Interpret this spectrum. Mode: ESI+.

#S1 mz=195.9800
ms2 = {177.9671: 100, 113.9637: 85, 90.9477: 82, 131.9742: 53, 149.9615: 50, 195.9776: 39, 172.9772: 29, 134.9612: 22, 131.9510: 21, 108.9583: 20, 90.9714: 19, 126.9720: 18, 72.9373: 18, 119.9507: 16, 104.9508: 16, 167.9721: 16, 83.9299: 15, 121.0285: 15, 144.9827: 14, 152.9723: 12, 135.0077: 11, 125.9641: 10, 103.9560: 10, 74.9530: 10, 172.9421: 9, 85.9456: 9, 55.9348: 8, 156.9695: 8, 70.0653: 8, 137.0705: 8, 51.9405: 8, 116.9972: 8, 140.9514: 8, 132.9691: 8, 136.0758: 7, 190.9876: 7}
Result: Reads as inorganic or metal-containing ion. tR 744 s.

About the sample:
Acquired on: Q Exactive
Run type: blank
Method: C18 RP-UHPLC positive mode, Q Exactive
Dataset: SEED Grants - - Urine
